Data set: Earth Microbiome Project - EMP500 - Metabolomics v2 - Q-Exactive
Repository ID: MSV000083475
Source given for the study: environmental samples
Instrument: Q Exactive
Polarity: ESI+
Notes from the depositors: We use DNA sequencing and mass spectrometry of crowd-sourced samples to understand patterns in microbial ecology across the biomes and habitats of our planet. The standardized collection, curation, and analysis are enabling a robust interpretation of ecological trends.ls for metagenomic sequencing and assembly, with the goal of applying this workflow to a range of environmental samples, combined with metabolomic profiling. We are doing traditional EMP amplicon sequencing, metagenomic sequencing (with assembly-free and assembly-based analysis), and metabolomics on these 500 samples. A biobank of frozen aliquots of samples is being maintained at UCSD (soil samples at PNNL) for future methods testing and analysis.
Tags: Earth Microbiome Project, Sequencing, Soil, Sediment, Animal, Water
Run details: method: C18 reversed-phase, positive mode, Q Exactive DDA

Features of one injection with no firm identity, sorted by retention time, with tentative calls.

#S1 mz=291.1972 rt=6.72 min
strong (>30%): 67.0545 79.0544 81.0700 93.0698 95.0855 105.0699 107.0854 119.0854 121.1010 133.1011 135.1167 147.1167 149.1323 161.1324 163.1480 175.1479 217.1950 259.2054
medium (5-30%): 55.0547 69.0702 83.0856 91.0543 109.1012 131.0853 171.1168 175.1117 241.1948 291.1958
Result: Low-mass fragments fit 149.1323 C11H17+, 107.0854 C8H11+, 95.0855 C7H11+, 93.0698 C7H9+, 81.0700 C6H9+. Formula: undetermined. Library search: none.

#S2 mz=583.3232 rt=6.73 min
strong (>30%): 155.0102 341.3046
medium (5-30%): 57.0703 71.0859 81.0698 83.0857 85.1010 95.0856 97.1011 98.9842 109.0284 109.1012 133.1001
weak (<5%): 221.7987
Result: Probably LPI 18:0, C27H53O12P, as [M+H-H2O]+.

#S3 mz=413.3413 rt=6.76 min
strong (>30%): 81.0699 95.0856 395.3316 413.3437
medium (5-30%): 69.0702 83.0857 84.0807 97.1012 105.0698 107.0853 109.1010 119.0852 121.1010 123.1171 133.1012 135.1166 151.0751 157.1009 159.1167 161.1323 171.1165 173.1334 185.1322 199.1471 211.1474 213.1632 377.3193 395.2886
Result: Losses from the precursor: H2O to 395.3316, 2 H2O to 377.3193. Low-mass fragments fit 133.1012 C10H13+, 109.1010 C8H13+, 107.0853 C8H11+, 95.0856 C7H11+, 81.0699 C6H9+. Formula: undetermined. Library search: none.

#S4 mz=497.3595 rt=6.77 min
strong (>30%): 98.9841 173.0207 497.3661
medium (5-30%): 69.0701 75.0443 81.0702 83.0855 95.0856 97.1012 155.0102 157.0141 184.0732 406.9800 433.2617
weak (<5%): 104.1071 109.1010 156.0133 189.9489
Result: Low-mass fragments fit 97.1012 C7H13+, 95.0856 C7H11+, 81.0702 C6H9+, 75.0443 C3H7O2+, 69.0701 C5H9+. Ranked ion formulas (unconfirmed): C25H54O7P+ 0.61; C30H50NaO4+ 0.38. The first would be C25H53O7P as [M+H]+. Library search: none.

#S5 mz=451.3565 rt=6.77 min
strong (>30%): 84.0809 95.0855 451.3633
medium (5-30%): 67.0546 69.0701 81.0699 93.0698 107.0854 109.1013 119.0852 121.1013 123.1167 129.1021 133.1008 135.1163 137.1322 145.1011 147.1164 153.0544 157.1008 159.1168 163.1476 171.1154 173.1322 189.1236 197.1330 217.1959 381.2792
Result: Low-mass fragments fit 123.1167 C9H15+, 119.0852 C9H11+, 109.1013 C8H13+, 95.0855 C7H11+, 84.0809 C5H10N+. Commonly read as 84.0809 (lysine or pipecolate immonium), though other structures fit. Formula: undetermined. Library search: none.

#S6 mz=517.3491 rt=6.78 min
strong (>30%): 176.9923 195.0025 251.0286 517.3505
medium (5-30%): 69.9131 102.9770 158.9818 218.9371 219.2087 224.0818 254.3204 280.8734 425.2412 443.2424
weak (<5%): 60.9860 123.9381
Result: Ion formula probably C29H50NaO6+. This ion alone may not settle the call. Some main peaks are unassigned, so the spectrum may be mixed.

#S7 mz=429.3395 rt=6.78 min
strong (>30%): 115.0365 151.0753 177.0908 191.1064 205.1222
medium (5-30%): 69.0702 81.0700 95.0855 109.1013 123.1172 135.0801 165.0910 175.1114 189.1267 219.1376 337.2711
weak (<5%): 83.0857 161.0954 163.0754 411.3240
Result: Low-mass fragments fit 151.0753 C9H11O2+, 135.0801 C9H11O+, 109.1013 C8H13+, 95.0855 C7H11+, 81.0700 C6H9+. Formula: undetermined. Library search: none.

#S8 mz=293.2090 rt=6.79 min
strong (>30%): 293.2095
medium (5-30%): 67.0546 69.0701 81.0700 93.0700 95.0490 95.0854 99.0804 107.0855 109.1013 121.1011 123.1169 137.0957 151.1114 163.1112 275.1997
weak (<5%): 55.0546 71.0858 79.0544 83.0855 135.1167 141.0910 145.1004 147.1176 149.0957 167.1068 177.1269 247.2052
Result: Low-mass fragments fit 151.1114 C10H15O+, 137.0957 C9H13O+, 95.0854 C7H11+, 81.0700 C6H9+, 67.0546 C5H7+. Formula: undetermined. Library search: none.

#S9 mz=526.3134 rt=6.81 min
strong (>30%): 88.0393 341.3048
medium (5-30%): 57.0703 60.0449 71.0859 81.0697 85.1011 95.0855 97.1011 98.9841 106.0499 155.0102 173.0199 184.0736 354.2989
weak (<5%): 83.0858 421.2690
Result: A weak lead: LPS 18:0, C24H48NO9P, [M+H]+.

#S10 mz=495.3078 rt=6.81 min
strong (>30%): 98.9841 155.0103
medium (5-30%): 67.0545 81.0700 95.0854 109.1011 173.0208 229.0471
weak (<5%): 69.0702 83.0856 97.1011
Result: C24H48O8P+; most likely C24H47O8P as [M+H]+. No structure assigned.

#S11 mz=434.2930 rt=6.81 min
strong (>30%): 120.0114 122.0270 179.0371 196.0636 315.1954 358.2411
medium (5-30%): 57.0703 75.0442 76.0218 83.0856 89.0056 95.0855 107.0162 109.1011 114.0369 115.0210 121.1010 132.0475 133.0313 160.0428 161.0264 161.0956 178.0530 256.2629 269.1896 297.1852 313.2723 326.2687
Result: Tentatively CCCCCCCCCCCCCCCC(=O)NC(CSCC(O)CO)C(=O)O or a related isomer (C22H43NO5S, [M+H]+).
Ranked candidates for C22H43NO5S [M+H]+: CCCCCCCCCCCCCCCC(=O)NC(CSCC(O)CO)C(=O)O 50%; CCCCCCCCCCCCCCCC(=O)NC(CSC(CO)CO)C(=O)O 9%; something else 41%

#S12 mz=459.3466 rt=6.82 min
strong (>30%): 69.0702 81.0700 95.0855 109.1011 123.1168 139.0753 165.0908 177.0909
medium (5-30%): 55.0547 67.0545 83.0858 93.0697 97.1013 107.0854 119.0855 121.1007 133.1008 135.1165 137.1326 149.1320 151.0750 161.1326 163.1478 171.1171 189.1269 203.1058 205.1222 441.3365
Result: Losses from the precursor: H2O to 441.3365. Composition C29H47O4+; not identified further. A better scan would help confirm this.

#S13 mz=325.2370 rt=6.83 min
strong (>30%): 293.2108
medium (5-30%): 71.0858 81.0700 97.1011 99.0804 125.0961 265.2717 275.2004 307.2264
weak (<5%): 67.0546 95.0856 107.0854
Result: Losses from the precursor: H2O to 307.2264, CH4O to 293.2108. A weak lead: FA 18:3;O2 methyl ester, C19H32O4, [M+H]+.

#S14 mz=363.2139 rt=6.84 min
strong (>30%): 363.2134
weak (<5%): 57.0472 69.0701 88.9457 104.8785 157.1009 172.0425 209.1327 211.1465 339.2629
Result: C19H32NaO5+; most likely C19H32O5 as [M+Na]+. No structure assigned. This ion alone may not settle the call.

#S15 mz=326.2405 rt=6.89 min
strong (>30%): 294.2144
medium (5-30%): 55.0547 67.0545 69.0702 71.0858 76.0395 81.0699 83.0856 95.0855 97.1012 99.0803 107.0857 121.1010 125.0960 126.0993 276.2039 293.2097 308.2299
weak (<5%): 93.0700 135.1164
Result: Losses from the precursor: H2O to 308.2299, CH4O to 294.2144. Composition C19H33O4+; not identified further. The selected precursor is its M+1 isotope peak.

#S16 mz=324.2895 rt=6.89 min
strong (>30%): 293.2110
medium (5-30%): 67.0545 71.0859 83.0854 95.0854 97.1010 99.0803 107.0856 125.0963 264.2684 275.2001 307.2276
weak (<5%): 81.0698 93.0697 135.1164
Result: Losses from the precursor: C2H4O2 to 264.2684. Ion formula probably C20H38NO2+. Some main peaks are unassigned, so the spectrum may be mixed.

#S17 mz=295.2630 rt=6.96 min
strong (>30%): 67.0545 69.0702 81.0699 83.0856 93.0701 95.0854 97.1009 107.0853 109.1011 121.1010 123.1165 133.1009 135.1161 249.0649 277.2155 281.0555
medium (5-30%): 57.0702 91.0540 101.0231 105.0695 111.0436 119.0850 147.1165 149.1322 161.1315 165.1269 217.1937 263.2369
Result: Losses from the precursor: CH4O to 263.2369. Composition C19H35O2+; not identified further.

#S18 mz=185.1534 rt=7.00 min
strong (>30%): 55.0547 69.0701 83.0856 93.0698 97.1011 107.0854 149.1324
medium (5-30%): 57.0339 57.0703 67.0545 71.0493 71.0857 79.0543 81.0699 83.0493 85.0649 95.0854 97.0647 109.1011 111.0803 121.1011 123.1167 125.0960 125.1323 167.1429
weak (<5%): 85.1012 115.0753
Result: Losses from the precursor: H2O to 167.1429, 2 H2O to 149.1324. [M+H]+ of C11H20O2; probably delta-Undecalactone, CCCCCCC1CCCC(=O)O1 or a near isomer.
Ranked candidates: delta-Undecalactone, CCCCCCC1CCCC(=O)O1 as [M+H]+ 25%; 11-hydroxyundecanoic acid, O=C(O)CCCCCCCCCCO as [M+H-H2O]+ 6%; CCCCCCC1(C)CCC(=O)O1 as [M+H]+ 4%; something else 65%

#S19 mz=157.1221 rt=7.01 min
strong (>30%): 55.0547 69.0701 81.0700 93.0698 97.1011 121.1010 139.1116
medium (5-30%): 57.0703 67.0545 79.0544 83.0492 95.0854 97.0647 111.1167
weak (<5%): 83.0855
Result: Losses from the precursor: H2O to 139.1116, CH2O2 to 111.1167, C2H4O2 to 97.1011. Tentatively Delta-nonalactone, CCCCC1CCCC(=O)O1 or a related isomer (C9H16O2, [M+H]+). Class: Lactones.
Ranked candidates for C9H16O2 [M+H]+: Delta-nonalactone, CCCCC1CCCC(=O)O1 14%; -Nonanolactone, CCCCCC1CCC(=O)O1 14%; 3-Methyl-4-octanolide, CCCCC1OC(=O)CC1C 5%; 4-Hydroxynonenal, CCCCCC(O)C=CC=O 3%; something else 64%
